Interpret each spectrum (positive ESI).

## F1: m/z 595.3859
89.0588 15
121.0657 6
133.0863 27
165.0916 6 C10H13O2+
177.1120 16
199.1244 5
221.1400 7
227.2009 100 C14H27O2+
228.2044 13
247.2068 7
291.2316 7 C19H31O2+
584.3698 6
592.8811 20
593.3832 18
What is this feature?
Ion formula probably C31H56NaO9+. This scan alone may not settle the call. (p = 0.68). Observed at 374 s.
Structure candidates for C31H56O9 [M+Na]+, most likely first: CCCCCCCCCc1ccc(OCCOCCOCCOCCOCCOCCOCCOCCO)cc1 (0.19); CCCCCCC(C)(C)c1ccc(OCCOCCOCCOCCOCCOCCOCCOCCO)cc1 (0.11); other (0.70)

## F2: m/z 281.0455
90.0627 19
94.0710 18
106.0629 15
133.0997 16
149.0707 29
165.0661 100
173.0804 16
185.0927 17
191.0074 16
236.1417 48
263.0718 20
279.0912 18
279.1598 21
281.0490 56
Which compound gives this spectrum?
Not annotated. Observed at 136 s.

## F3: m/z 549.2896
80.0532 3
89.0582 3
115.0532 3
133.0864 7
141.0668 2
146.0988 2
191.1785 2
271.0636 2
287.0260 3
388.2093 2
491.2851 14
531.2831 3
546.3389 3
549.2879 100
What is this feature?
By mass alone: 115.0532 C9H7+. Observed at 234 s.

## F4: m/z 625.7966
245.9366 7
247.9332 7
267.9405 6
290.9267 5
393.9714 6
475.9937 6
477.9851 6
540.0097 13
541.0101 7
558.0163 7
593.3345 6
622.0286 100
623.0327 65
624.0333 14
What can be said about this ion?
Likely inorganic or metal-containing ion. (p = 0.80). Observed at 280 s.

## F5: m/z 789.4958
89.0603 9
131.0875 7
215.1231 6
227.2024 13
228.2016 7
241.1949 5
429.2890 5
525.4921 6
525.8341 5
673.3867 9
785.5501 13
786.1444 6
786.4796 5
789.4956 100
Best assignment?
Composition C39H74NaO14+; not identified further. This ion alone may not settle the call. Observed at 415 s.

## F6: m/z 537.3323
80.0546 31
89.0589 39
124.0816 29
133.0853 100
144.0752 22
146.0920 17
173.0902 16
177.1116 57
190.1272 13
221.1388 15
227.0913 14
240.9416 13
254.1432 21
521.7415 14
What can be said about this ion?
By mass alone: 89.0589 C4H9O2+. Often a marker: 89.0589 (polyethylene glycol unit); isomers are possible. Observed at 242 s.

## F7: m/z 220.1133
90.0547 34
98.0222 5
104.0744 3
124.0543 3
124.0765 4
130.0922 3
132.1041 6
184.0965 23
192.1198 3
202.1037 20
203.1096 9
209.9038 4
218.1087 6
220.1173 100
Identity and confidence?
Unknown. Observed at 55 s.

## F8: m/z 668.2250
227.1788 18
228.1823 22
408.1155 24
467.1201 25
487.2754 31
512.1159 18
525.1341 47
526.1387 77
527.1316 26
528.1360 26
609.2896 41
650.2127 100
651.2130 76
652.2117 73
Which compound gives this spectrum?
Mass differences fit H2O to 650.2127. Observed at 339 s.

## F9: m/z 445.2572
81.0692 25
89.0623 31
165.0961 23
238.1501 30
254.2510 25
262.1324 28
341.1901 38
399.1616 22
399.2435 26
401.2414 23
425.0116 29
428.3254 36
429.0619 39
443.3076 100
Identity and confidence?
By mass alone: 81.0692 C6H9+. Observed at 576 s.

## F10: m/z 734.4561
79.0522 33
89.0587 29 C4H9O2+
142.0857 24
177.0895 24 C11H13O2+
201.1230 27
215.1298 100 C14H17NO+•
220.1287 26
239.1248 39
259.1537 30 C13H23O5+
274.1703 25 C21H22+•
285.1718 24 C18H23NO2+•
717.4520 24
718.4260 47
732.3481 24
What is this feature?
Ion formula probably C33H68NO16+. This scan alone may not settle the call. (p = 0.89). Observed at 239 s.

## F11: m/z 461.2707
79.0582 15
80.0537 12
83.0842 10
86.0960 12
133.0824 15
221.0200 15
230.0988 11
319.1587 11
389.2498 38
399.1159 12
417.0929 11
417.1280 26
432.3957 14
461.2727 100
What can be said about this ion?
By mass alone: 86.0960 C5H12N+. Often a marker: 86.0960 (leucine or isoleucine immonium); isomers are possible. Observed at 246 s.

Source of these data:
Organism or sample type: Homo sapiens
MS platform: maXis
Study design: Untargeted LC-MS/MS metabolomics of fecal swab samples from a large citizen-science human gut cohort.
Clinical group: unhealthy (not otherwise specified)
Extract: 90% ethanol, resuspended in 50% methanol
Material: feces
Dataset: AmericanGut3K dataset
Keywords: Fecal
MassIVE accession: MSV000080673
